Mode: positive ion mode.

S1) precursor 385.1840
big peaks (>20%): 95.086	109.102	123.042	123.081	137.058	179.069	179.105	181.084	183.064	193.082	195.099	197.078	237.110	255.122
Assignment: Small ions: 109.102 C8H13+, 95.086 C7H11+. Ranked ion formulas (unconfirmed): C17H30NaO8+ (88% of fragment height). Retention 9.9 min.

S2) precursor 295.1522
mid-size peaks (5-20%): 95.086 [C7H11+]	121.102	137.095 [C7H14NaO+ loss of C7H10O4]	145.103	153.091 [C9H13O2+ loss of C5H11NaO3]	175.114
big peaks (>20%): 123.042	123.081	133.103	179.068	195.099	235.132	237.111	295.151
Assignment: Likely formula C14H24O5 ([M+Na]+, ion C14H24NaO5+). This scan alone may not settle the call. Confidence 0.71. Retention 10.0 min.

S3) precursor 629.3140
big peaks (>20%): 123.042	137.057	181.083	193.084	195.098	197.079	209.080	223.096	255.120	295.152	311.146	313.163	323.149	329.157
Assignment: Ranked ion formulas (unconfirmed): C29H50NaO13+ (95% of fragment height). Retention 10.0 min.

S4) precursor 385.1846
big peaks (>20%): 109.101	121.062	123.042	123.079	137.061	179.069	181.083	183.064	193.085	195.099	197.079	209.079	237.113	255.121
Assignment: Small ions: 109.101 C8H13+. Retention 9.4 min.

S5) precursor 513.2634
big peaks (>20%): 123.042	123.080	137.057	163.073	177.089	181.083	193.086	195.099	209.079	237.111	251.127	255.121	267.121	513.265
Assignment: Unknown. Retention 10.1 min.

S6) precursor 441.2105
big peaks (>20%): 123.042	123.080	179.068	181.084	183.063	195.099	197.077	209.080	223.094 [C10H16NaO4+]	235.133	237.111	251.126 [C12H20NaO4+ loss of C8H14O5]	255.120	439.232
Assignment: Likely formula C20H34O9 ([M+Na]+, ion C20H34NaO9+). This scan alone may not settle the call. Confidence 0.72. Retention 10.2 min.

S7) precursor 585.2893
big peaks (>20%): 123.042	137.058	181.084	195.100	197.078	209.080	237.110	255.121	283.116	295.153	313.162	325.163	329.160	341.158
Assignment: Ranked ion formulas (unconfirmed): C27H46NaO12+ (100% of fragment height). Retention 10.1 min.

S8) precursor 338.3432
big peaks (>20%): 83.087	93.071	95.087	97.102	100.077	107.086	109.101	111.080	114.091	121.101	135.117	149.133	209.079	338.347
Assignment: Small ions: 135.117 C10H15+, 121.101 C9H13+, 109.101 C8H13+, 107.086 C8H11+, 97.102 C7H13+, 93.071 C7H9+. Retention 9.6 min.

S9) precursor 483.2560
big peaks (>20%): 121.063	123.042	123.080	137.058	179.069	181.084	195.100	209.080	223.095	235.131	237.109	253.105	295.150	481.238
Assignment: Not annotated. Retention 9.7 min.

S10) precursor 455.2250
big peaks (>20%): 123.042	123.081	123.117 [C9H15+]	137.057	151.076 [C9H11O2+]	181.083	193.086	197.080	209.080	223.095 [C10H16NaO4+]	235.132	237.109	267.123	455.226 [C21H36NaO9+ precursor]
Assignment: Likely formula C21H36O9 ([M+Na]+, ion C21H36NaO9+). This scan alone may not settle the call. Confidence 0.83. Retention 10.2 min.

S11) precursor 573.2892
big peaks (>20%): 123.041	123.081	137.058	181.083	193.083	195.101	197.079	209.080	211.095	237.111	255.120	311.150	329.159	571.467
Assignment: Ranked ion formulas (unconfirmed): C26H46NaO12+ (92% of fragment height). Retention 10.3 min.

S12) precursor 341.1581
mid-size peaks (5-20%): 97.064 [C6H9O+]	109.065 [C7H9O+]	109.102 [C8H13+]	111.080 [C7H11O+]	139.076 [C8H11O2+]	149.097 [C10H13O+ loss of C5H13NaO6]	193.085	211.093	223.092
big peaks (>20%): 123.041	123.080	183.064	209.079	341.159 [C15H26NaO7+ precursor]
Assignment: Likely formula C15H26O7 ([M+Na]+, ion C15H26NaO7+). This scan alone may not settle the call. Confidence 0.72. Retention 9.4 min.

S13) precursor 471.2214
big peaks (>20%): 111.080 [C7H11O+]	113.060 [C6H9O2+]	121.102 [C9H13+]	123.043	123.081	137.058	139.075 [C8H11O2+]	181.083	193.084	207.099 [C10H16NaO3+]	209.078	223.093	237.109	267.122
Assignment: Likely formula C21H36O10 ([M+Na]+, ion C21H36NaO10+). This scan alone may not settle the call. Confidence 0.72. Retention 10.3 min.

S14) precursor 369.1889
big peaks (>20%): 109.102 [C8H13+]	121.102 [C9H13+]	123.042	123.081	139.113 [C9H15O+]	179.070	179.105 [C9H16NaO2+ loss of C8H14O5]	181.085	183.064	209.079	223.095 [C10H16NaO4+ loss of C7H14O3]	237.111	255.121	369.190 [C17H30NaO7+ precursor]
Assignment: Best ion formula, uncertain: C17H30NaO7+. Another ion of the same compound would help confirm this. Confidence 0.60. Retention 10.3 min.

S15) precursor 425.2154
big peaks (>20%): 123.042	123.081	179.067	181.084	183.063	193.084	195.100	209.078	223.096 [C12H15O4+]	235.132	237.110	295.152	423.197	425.213 [C20H34NaO8+ precursor]
Assignment: Likely formula C20H34O8 ([M+Na]+, ion C20H34NaO8+). This scan alone may not settle the call. Confidence 0.79. Retention 10.1 min.

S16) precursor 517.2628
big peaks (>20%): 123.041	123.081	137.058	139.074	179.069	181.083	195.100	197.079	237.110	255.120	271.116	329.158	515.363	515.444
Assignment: Not annotated. Retention 10.3 min.

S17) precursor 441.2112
big peaks (>20%): 109.102 [C8H13+]	123.041	123.080	137.057	181.084	193.086	195.100	197.080	209.078	223.098	235.131	237.110	255.123	295.153
Assignment: Best ion formula, uncertain: C20H34NaO9+. This scan alone may not settle the call. Confidence 0.77. Retention 9.6 min.

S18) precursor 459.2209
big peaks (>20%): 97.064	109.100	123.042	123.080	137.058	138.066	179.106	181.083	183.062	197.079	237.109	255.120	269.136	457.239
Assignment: Unassigned. Retention 10.2 min.

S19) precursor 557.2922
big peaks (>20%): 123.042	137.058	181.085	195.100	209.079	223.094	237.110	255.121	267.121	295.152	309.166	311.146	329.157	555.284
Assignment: No annotation. Retention 9.8 min.

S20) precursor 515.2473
big peaks (>20%): 97.066 [C6H9O+]	123.042	123.080	137.057	137.096 [C9H13O+]	181.083	195.100	197.079	209.079	211.097 [C11H15O4+]	223.096 [C12H15O4+]	237.110	255.121	513.273
Assignment: Best ion formula, uncertain: C21H35N6O9+. The call may need more than this one scan. Confidence 0.60. Retention 10.1 min.

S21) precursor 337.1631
big peaks (>20%): 95.085 [C7H11+]	109.100	123.041	123.080	134.097	181.084	193.085	209.079	263.166	277.143 [C16H21O4+ loss of H5NaO2]	279.161	335.146	335.184	335.222
Assignment: Best ion formula, uncertain: C16H26NaO6+. The call may need more than this one scan. Confidence 0.66. Retention 9.5 min.

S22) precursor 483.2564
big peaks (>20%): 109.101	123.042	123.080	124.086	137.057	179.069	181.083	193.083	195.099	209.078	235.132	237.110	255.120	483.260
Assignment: Small ions: 109.101 C8H13+. Ranked ion formulas (unconfirmed): C23H40NaO9+ (96% of fragment height). Retention 10.2 min.

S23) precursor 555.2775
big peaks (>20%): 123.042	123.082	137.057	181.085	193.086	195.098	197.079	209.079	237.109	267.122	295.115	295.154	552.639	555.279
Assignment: Unassigned. Retention 10.3 min.

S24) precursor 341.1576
mid-size peaks (5-20%): 97.066	107.086 [C8H11+]	111.044 [C6H7O2+]	121.100	123.044	123.119	177.090	181.084
big peaks (>20%): 121.063	123.081	137.097 [C9H13O+]	183.062	209.079	341.156 [C15H26NaO7+ precursor]
Assignment: Likely formula C15H26O7 ([M+Na]+, ion C15H26NaO7+). This scan alone may not settle the call. Confidence 0.85. Retention 9.9 min.

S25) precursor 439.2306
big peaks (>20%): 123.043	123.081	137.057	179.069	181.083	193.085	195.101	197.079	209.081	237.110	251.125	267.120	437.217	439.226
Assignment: No confident match or formula. Retention 10.1 min.

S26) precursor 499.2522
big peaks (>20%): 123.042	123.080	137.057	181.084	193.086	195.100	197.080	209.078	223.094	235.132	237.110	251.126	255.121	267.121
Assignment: Ranked ion formulas (unconfirmed): C23H40NaO10+ (100% of fragment height). Retention 9.9 min.

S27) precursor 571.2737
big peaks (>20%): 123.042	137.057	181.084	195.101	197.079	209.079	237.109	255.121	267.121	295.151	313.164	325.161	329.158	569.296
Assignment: Ranked ion formulas (unconfirmed): C26H44NaO12+ (91% of fragment height). Retention 10.1 min.

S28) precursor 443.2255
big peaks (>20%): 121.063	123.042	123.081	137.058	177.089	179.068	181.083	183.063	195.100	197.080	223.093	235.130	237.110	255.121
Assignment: Best ion formula, uncertain: C20H36NaO9+. This scan alone may not settle the call. Confidence 0.72. Retention 10.1 min.

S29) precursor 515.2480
big peaks (>20%): 123.042	123.081	137.057	139.074 [C6H9N3O+•]	181.085	195.100	197.080	209.077	237.110	251.124	253.142	255.121	267.122	271.115
Assignment: Best ion formula, uncertain: C21H35N6O9+. The call may need more than this one scan. Confidence 0.65. Retention 9.6 min.

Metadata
Species: Homo sapiens
Instrument: maXis
Extract: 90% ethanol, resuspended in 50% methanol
Material: feces (swab extract)
Method: C18 RP-UHPLC, positive ESI, Bruker maXis Impact HD
Study: feeding study
Accession: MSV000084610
